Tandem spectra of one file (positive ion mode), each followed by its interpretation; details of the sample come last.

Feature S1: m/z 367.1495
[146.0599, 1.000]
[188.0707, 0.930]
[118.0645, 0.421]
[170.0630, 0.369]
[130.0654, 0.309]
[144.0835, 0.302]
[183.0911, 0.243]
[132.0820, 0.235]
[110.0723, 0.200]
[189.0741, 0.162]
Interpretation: C17H23N2O7+; most likely C17H22N2O7 as [M+H]+. No structure assigned. This scan alone may not settle the call. Estimated probability 0.79. tR 2.3 min.
Ranked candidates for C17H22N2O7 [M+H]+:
- 1-beta-D-Glucopyranosyl-L-tryptophan, NC(Cc1cn(C2OC(CO)C(O)C(O)C2O)c2ccccc12)C(=O)O: 0.34
- not listed: 0.66
Fragment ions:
- 188.0707 = C11H10NO2+
- 183.0911 = C12H11N2+
- 146.0599 = C9H8NO+
- 130.0654 = C9H8N+
- 118.0645 = C8H8N+

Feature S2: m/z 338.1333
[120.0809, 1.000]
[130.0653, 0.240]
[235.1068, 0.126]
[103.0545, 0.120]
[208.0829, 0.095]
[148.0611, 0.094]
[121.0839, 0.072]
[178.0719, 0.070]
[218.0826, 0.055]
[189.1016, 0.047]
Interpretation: Ion formula probably C15H20N3O6+. This scan alone may not settle the call. Estimated probability 0.77. tR 2.5 min.
Fragment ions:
- 235.1068 = C12H15N2O3+
- 189.1016 = C11H13N2O+
- 148.0611 = C5H10NO4+
- 130.0653 = C9H8N+
- 120.0809 = C8H10N+
- 103.0545 = C8H7+

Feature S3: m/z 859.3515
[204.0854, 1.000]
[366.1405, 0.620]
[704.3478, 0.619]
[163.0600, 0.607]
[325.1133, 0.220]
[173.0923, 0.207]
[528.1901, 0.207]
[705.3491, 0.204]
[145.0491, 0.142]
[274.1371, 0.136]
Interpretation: Fragments with one fitting formula: 163.0600 C6H11O5+. Possible markers: 163.0600 (hexose oxonium). tR 2.5 min.

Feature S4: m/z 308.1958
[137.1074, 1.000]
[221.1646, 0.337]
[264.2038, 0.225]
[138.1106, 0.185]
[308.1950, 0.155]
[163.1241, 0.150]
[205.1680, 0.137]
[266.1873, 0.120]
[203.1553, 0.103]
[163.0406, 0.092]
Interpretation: C16H26N3O3+; most likely C16H25N3O3 as [M+H]+. No structure assigned. Estimated probability 0.82. tR 2.5 min.
Fragment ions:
- 308.1950 = C16H26N3O3+ (precursor)
- 221.1646 = C13H21N2O+ (loss of C3H5NO2)
- 137.1074 = C8H13N2+

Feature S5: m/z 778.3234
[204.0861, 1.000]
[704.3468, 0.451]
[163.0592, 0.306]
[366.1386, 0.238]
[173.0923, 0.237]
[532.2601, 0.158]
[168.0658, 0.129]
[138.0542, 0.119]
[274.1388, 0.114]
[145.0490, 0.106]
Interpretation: Fragments with one fitting formula: 173.0923 C7H13N2O3+, 168.0658 C8H10NO3+. tR 2.6 min.

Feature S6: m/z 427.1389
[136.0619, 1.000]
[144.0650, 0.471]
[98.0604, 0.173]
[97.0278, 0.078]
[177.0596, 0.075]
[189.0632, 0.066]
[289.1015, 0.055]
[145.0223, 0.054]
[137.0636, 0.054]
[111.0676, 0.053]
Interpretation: Ion formula probably C16H23N6O6S+. Estimated probability 0.59. tR 2.6 min.
Fragment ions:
- 144.0650 = C6H10NO3+
- 136.0619 = C5H6N5+
- 98.0604 = C5H8NO+
- 97.0278 = C5H5O2+

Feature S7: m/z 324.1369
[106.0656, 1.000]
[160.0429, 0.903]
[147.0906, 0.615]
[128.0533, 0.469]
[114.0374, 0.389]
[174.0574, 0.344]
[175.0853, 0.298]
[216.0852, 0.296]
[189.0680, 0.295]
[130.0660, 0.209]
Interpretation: [M+H]+ of C15H21N3O3S, probably CC1(C)SC(CNC(=O)C(N)c2ccccc2)NC1C(=O)O. Estimated probability 0.77. tR 2.6 min.
Ranked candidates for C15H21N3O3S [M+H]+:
- CC1(C)SC(CNC(=O)C(N)c2ccccc2)NC1C(=O)O: 0.77
- not listed: 0.23
Fragment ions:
- 189.0680 = C7H13N2O2S+ (piece *NCC1NC(C(=O)O)C(C)(C)S1)
- 174.0574 = C7H12NO2S+ (piece *CC1NC(C(=O)O)C(C)(C)S1)
- 160.0429 = C6H10NO2S+ (piece *C1NC(C(=O)O)C(C)(C)S1)
- 147.0906 = C9H11N2+
- 128.0533 = C6H10NS+
- 114.0374 = C5H8NS+
- 106.0656 = C7H8N+ (piece *C(N)c1ccccc1)

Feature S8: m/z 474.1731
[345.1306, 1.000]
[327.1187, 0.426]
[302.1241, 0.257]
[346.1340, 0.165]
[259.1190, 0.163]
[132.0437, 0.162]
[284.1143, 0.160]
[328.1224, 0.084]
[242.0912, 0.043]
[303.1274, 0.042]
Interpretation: [M+H]+ of C20H23N7O7, probably Folinic acid, Nc1nc(=O)c2c([nH]1)NCC(CNc1ccc(C(=O)NC(CCC(=O)O)C(=O)O)cc1)N2C=O. Estimated probability 0.75. tR 2.6 min.
Ranked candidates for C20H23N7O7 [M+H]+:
- Folinic acid, Nc1nc(=O)c2c([nH]1)NCC(CNc1ccc(C(=O)NC(CCC(=O)O)C(=O)O)cc1)N2C=O: 0.75
- CN1C(=O)c2nc(N)nc(=O)n2CC1CNc1ccc(C(=O)NC(CCC(=O)O)C(=O)O)cc1: 0.05
- 10-Formyltetrahydrofolate, Nc1nc2c(c(=O)[nH]1)NC(CN(C=O)c1ccc(C(=O)NC(CCC(=O)O)C(=O)O)cc1)CN2: 0.03
- not listed: 0.17
Fragment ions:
- 345.1306 = C15H17N6O4+
- 284.1143 = C14H14N5O2+
- 259.1190 = C13H15N4O2+
- 242.0912 = C13H12N3O2+
- 132.0437 = C8H6NO+

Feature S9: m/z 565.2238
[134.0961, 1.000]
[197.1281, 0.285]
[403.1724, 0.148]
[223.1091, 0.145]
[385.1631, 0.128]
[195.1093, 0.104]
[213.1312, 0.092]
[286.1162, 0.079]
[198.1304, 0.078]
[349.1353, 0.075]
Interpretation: Precursor loses C6H10O5 to 403.1724. Fragments with one fitting formula: 134.0961 C9H12N+. tR 2.7 min.

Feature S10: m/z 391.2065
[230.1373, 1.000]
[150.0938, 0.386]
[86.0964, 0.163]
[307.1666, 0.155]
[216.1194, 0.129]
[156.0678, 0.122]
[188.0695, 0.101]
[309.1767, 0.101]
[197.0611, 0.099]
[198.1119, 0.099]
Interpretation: Fragments with one fitting formula: 86.0964 C5H12N+. Possible markers: 86.0964 (leucine or isoleucine immonium). tR 2.7 min.

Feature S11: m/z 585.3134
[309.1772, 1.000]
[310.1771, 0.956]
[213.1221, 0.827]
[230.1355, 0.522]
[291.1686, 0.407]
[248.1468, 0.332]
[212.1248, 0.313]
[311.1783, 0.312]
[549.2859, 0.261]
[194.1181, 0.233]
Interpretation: C27H45N4O10+; most likely C27H44N4O10 as [M+H]+. No structure assigned. Estimated probability 0.84. tR 2.9 min.
Ranked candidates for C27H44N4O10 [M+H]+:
- CC(C)CC(NCC(=O)C(O)C(O)C(O)CO)C(=O)N1CCCC1C(=O)N1CCCC1C(=O)N1CCCC1C(=O)O (in silico): 0.11
- CCC(C)C(NCC(=O)C(O)C(O)C(O)CO)C(=O)N1CCCC1C(=O)N1CCCC1C(=O)N1CCCC1C(=O)O (in silico): 0.03
- not listed: 0.86
Fragment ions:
- 309.1772 = C11H25N4O6+
- 213.1221 = C10H17N2O3+
- 212.1248 = C6H18N3O5+
- 194.1181 = C11H16NO2+

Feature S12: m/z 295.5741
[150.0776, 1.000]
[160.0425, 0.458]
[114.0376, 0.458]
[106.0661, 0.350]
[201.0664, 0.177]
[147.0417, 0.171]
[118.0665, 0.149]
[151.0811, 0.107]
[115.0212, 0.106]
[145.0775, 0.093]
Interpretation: No annotation. tR 2.9 min.

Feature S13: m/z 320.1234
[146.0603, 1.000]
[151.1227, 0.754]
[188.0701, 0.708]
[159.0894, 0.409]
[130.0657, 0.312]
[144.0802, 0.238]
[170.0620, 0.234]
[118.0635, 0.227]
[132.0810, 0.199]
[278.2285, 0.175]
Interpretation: [M+H]+ of C15H17N3O5; a weak lead is O=C(CCC(=O)NC(Cc1c[nH]c2ccccc12)C(=O)O)NO or something close to it. Likely class: Carboxylic acids and derivatives. Estimated probability 0.51. tR 3.0 min.
Fragment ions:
- 188.0701 = C11H10NO2+
- 151.1227 = C9H15N2+
- 146.0603 = C9H8NO+
- 144.0802 = C10H10N+
- 132.0810 = C9H10N+
- 130.0657 = C9H8N+

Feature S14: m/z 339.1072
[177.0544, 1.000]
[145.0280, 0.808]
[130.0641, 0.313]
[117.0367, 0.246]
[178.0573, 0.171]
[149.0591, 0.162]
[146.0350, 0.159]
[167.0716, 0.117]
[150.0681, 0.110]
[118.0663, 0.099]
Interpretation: C16H19O8+; most likely C16H18O8 as [M+H]+. No structure assigned. This scan alone may not settle the call. Estimated probability 0.75. tR 3.0 min.
Fragment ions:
- 177.0544 = C10H9O3+
- 150.0681 = C9H10O2+•
- 149.0591 = C9H9O2+
- 145.0280 = C9H5O2+

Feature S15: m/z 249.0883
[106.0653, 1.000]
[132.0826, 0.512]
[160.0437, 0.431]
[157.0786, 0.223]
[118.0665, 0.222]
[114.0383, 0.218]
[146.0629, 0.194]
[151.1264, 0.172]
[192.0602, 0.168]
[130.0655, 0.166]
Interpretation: Fragments with one fitting formula: 130.0655 C9H8N+, 106.0653 C7H8N+. Possible markers: 130.0655 (indole methylene). tR 3.0 min.

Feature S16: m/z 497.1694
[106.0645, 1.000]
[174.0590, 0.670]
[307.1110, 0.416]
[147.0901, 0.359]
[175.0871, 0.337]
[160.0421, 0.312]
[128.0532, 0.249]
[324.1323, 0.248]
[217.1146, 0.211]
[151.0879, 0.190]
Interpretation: Likely calcium adduct ion: CaC17H35N3O9S+. Estimated probability 0.57. tR 3.0 min.

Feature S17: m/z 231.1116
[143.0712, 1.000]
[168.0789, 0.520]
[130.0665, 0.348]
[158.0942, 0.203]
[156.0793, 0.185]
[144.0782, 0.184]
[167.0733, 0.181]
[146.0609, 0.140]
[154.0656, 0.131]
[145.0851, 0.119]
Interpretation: Ion formula C13H15N2O2+; adduct and structure open. This scan alone may not settle the call. Some main peaks are unassigned, so the spectrum may be mixed. tR 3.0 min.

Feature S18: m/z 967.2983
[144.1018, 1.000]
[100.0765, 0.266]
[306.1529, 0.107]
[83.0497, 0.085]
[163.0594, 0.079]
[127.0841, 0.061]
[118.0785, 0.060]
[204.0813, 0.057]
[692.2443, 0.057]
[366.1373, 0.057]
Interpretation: Fragments with one fitting formula: 144.1018 C7H14NO2+. tR 3.0 min.

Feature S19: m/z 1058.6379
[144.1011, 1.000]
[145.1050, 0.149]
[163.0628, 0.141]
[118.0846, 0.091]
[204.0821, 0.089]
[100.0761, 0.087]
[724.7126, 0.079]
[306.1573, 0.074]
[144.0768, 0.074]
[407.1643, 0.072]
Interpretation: Fragments with one fitting formula: 144.0768 C5H10N3O2+, 100.0761 C5H10NO+. tR 3.0 min.

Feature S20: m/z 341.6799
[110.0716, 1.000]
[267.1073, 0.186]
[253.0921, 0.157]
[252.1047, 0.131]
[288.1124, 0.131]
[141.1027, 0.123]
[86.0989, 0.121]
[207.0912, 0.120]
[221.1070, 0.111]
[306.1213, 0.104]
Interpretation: Unknown. tR 3.0 min.

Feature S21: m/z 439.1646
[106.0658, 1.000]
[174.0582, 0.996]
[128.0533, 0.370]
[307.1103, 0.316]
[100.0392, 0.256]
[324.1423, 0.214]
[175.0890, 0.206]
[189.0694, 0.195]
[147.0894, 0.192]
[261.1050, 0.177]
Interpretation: C19H27N4O6S+; most likely C19H26N4O6S as [M+H]+. No structure assigned. Likely class: Carboxylic acids and derivatives. This scan alone may not settle the call. Estimated probability 0.79. tR 3.1 min.
Fragment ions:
- 307.1103 = C15H19N2O3S+
- 261.1050 = C14H17N2OS+
- 175.0890 = C7H15N2OS+
- 174.0582 = C7H12NO2S+
- 128.0533 = C6H10NS+
- 106.0658 = C7H8N+
- 100.0392 = C4H6NO2+

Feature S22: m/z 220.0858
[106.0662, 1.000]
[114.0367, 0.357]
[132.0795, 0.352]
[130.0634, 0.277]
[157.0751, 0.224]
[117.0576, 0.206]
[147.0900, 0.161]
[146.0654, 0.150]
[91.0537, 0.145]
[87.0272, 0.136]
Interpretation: Fragments with one fitting formula: 91.0537 C7H7+. tR 3.1 min.

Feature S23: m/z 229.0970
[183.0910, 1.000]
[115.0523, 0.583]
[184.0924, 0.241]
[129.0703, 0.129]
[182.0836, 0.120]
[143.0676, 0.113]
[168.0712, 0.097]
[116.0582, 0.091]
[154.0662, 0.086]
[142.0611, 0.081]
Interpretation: Ion formula C13H13N2O2+; adduct and structure open. This scan alone may not settle the call. Estimated probability 0.98. tR 3.1 min.
Fragment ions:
- 183.0910 = C12H11N2+ (loss of CH2O2)
- 182.0836 = C12H10N2+•
- 129.0703 = C10H9+

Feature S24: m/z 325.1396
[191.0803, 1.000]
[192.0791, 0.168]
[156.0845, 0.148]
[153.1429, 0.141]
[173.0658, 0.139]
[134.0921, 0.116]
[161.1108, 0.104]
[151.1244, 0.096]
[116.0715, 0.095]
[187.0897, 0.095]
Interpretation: Ion formula probably C15H21N2O6+. The call may need more than this one scan. Estimated probability 0.64. tR 3.2 min.
Ranked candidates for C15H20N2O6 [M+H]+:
- Quinoxalinedione + 2Methyl +, Cc1cc2[nH]c(=O)c(=O)n(CC(O)C(O)C(O)CO)c2cc1C: 0.40
- not listed: 0.60
Fragment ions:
- 191.0803 = C10H11N2O2+

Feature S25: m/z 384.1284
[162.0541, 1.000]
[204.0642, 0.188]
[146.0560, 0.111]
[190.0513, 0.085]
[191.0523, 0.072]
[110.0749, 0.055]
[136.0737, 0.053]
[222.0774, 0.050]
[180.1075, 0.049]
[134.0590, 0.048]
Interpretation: Ion formula probably C17H22NO9+. Estimated probability 0.55. tR 3.2 min.
Fragment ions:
- 162.0541 = C9H8NO2+
- 134.0590 = C8H8NO+

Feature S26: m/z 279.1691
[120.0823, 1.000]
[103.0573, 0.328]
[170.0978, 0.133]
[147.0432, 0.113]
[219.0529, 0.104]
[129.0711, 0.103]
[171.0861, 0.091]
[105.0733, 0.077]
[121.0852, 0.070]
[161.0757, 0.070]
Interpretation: Ion formula probably C15H23N2O3+. Some main peaks are unassigned, so the spectrum may be mixed. tR 3.2 min.

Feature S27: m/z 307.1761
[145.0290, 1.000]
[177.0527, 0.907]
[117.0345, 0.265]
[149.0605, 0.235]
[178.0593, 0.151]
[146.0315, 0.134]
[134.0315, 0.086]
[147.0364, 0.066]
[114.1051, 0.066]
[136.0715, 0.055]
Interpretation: C15H23N4O3+; most likely C15H22N4O3 as [M+H]+. No structure assigned. This scan alone may not settle the call. Estimated probability 0.82. tR 3.3 min.
Ranked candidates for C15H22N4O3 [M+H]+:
- Feruloyl agmatine, COc1cc(C=CC(=O)NCCCCNC(=N)N)ccc1O: 0.13
- not listed: 0.87
Fragment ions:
- 177.0527 = C8H7N3O2+•
- 149.0605 = C9H9O2+
- 145.0290 = C9H5O2+
- 136.0715 = C3H10N3O3+

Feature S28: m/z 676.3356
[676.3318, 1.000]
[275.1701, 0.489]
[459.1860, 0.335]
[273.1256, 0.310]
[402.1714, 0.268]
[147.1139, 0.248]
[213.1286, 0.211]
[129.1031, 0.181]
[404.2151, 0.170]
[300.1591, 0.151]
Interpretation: Not annotated. tR 3.3 min.

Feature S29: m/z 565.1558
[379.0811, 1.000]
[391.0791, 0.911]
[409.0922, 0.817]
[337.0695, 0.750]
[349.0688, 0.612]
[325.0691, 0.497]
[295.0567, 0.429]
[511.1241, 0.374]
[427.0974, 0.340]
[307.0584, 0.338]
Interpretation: Ion formula C26H29O14+; adduct and structure open. This scan alone may not settle the call. tR 3.3 min.

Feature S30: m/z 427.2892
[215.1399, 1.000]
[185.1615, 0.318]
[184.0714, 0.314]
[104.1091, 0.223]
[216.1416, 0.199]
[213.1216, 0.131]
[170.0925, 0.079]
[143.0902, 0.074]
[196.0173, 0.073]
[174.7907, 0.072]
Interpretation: No confident match or formula. tR 3.3 min.

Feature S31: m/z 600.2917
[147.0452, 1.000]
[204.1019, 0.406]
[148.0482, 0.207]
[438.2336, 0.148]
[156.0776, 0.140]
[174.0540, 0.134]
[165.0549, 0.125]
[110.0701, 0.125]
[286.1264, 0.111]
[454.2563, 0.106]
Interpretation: Ion formula C31H42N3O9+; adduct and structure open. This scan alone may not settle the call. tR 3.3 min.

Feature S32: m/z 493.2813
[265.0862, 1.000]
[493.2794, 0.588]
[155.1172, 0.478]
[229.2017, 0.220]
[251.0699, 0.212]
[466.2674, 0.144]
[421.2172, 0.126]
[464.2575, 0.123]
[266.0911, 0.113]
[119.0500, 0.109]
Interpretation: [M+H]+ of C28H36N4O4; a weak lead is O=C1C2c3cc(ccc3OC2c2ccc(O)cc2)C2CC(O)=NCCCN1CCCCNCCCN2 or something close to it. This scan alone may not settle the call. Estimated probability 0.51. tR 3.3 min.
Ranked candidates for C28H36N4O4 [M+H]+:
- O=C1C2c3cc(ccc3OC2c2ccc(O)cc2)C2CC(O)=NCCCN1CCCCNCCCN2: 0.30
- O=C1CC2NCCCCNCCCN(CCCN1)C(=O)C1c3cc2ccc3OC1c1ccc(O)cc1: 0.07
- O=C1CC2NCCCNCCCCN(CCCN1)C(=O)C=Cc1ccc(O)c(c1)Oc1ccc2cc1: 0.06
- O=C1CC2NCCCNCCCCN(CCCN1)C(=O)C1c3c(cccc32)OC1c1ccc(O)cc1: 0.05
- not listed: 0.52
Fragment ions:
- 493.2794 = C28H37N4O4+ (precursor)
- 466.2674 = C27H36N3O4+ (loss of HCN)
- 265.0862 = C17H13O3+
- 251.0699 = C16H11O3+
- 229.2017 = C11H25N4O+
- 155.1172 = C8H15N2O+

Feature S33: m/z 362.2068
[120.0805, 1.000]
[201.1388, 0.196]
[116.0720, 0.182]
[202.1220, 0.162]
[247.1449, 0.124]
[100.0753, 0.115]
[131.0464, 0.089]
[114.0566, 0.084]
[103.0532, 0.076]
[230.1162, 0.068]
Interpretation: [M+H]+ of C19H27N3O4; a weak lead is Val-Phe-Pro, CC(C)C(N)C(=O)NC(Cc1ccccc1)C(=O)N1CCCC1C(=O)O or something close to it. Likely class: Carboxylic acids and derivatives. Estimated probability 0.52. tR 3.4 min.
Ranked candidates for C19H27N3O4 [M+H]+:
- Val-Phe-Pro, CC(C)C(N)C(=O)NC(Cc1ccccc1)C(=O)N1CCCC1C(=O)O: 0.07
- Phe-Val-Pro, CC(C)C(NC(=O)C(N)Cc1ccccc1)C(=O)N1CCCC1C(=O)O: 0.05
- not listed: 0.88
Fragment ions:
- 202.1220 = C13H16NO+
- 201.1388 = C13H17N2+
- 120.0805 = C8H10N+
- 103.0532 = C8H7+
- 100.0753 = C5H10NO+

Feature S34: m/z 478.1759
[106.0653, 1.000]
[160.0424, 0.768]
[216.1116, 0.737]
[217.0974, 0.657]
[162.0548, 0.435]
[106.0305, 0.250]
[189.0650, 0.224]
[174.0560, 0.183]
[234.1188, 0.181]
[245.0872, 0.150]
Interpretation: Fragments with one fitting formula: 106.0653 C7H8N+. tR 3.4 min.

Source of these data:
Organism or sample type: Mus musculus
Acquired on: maXis
Preparation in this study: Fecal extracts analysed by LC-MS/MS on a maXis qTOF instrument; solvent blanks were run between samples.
Sample: time: week 2, t=0; method: maXis qTOF, LC-MS/MS; treatment: antibiotics (ampicillin, vancomycin, neomycin, metronidazole) and bile acid gavage; material: feces
Dataset: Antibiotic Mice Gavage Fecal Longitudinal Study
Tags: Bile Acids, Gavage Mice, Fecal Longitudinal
